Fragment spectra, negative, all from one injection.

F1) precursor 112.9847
# Strong
68.9949 [CF3- loss of CO2], 79.9565
# Weak
112.9851 [precursor]
Interpretation: Likely formula C2HF3O2 ([M-H]-, ion C2F3O2-). Class: Carboxylic acids and derivatives. The spectrum may be mixed. Retention time: 184 s. Collision energy 57.
Ranked candidates for C2HF3O2 [M-H]-: Trifluoroacetic acid, O=C(O)C(F)(F)F 47% | 2,2-difluoro-2-hydroxyacetyl fluoride, O=C(F)C(O)(F)F 5% | 3,3,4-trifluorodioxetane, FC1OOC1(F)F 4% | not listed 44%

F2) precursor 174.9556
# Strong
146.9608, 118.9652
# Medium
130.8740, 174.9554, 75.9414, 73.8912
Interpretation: Reads as inorganic or metal-containing ion. A better scan would help confirm this. Retention time: 189 s. Collision energy 57.

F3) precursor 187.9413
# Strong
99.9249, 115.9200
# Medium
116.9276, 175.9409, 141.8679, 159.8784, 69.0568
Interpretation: Reads as inorganic or metal-containing ion. Retention time: 187 s. Collision energy 57.

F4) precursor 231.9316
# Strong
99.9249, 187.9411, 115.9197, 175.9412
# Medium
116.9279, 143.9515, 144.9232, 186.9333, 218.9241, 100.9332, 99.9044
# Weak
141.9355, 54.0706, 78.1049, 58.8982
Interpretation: Reads as inorganic or metal-containing ion. Retention time: 183 s. Collision energy 57.

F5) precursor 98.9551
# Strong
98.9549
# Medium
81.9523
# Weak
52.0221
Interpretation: Reads as inorganic or metal-containing ion. Retention time: 188 s. Collision energy 57.

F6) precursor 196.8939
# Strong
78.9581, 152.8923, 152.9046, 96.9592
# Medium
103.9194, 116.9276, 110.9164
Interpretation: Reads as inorganic or metal-containing ion. The spectrum may be mixed. Retention time: 189 s. Collision energy 57.

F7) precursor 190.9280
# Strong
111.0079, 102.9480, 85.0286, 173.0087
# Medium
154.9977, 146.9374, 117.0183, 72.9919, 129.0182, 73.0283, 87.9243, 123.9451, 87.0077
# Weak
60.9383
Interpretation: Reads as inorganic or metal-containing ion. The spectrum may be mixed. Retention time: 186 s. Collision energy 57.

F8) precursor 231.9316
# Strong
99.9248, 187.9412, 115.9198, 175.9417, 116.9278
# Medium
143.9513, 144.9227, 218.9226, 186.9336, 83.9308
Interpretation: Reads as inorganic or metal-containing ion. Retention time: 187 s. Collision energy 57.

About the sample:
Mass spectrometer: Thermo Q Exactive HF hybrid Orbitrap
Study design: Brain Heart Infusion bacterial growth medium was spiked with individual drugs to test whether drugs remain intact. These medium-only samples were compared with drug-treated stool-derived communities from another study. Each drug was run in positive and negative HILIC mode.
Material: bacterial growth medium
Run type: medium control
Medium: Brain Heart Infusion
Run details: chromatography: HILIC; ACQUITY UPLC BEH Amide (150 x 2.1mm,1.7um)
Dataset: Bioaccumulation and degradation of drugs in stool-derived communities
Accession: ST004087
